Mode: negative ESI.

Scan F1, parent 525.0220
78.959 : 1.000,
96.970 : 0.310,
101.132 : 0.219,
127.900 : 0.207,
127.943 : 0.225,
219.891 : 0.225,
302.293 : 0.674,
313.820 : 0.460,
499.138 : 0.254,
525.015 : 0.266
Reads as inorganic or metal-containing ion. The spectrum may be mixed. Eluted at 1.2 min. Collision energy 40.

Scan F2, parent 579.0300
78.959 : 1.000 = O3P-,
90.069 : 0.185,
96.970 : 0.446 = H2O4P-,
302.287 : 0.673,
402.996 : 0.296 = C9H13N2O12P2- loss of C6H8O6
Tentatively Uridine 5'-diphosphoglucuronic acid, O=C(O)C1OC(OP(=O)(O)OP(=O)(O)OCC2OC(n3ccc(=O)[nH]c3=O)C(O)C2O)C(O)C(O)C1O or a related isomer (C15H22N2O18P2, [M-H]-). The spectrum may be mixed. Eluted at 1.2 min. Collision energy 40.
Possible structures for C15H22N2O18P2 [M-H]- (probability): Uridine 5'-diphosphoglucuronic acid, O=C(O)C1OC(OP(=O)(O)OP(=O)(O)OCC2OC(n3ccc(=O)[nH]c3=O)C(O)C2O)C(O)C(O)C1O (41%); other (59%)

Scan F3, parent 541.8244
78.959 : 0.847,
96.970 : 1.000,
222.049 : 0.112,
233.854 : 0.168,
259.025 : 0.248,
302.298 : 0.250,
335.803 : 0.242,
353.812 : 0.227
Reads as inorganic or metal-containing ion. The spectrum may be mixed. Eluted at 1.2 min. Collision energy 40.

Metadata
Acquired on: Thermo Q Exactive HF hybrid Orbitrap
Preparation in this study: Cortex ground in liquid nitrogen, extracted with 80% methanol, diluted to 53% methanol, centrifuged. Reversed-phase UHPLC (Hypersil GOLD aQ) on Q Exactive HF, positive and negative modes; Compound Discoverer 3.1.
Run type: pooled QC
Run details: chromatography: Reversed phase; Thermo Hypersil GOLD aQ (100 x 2.1mm,1.9um); material: Brain cortex
Study: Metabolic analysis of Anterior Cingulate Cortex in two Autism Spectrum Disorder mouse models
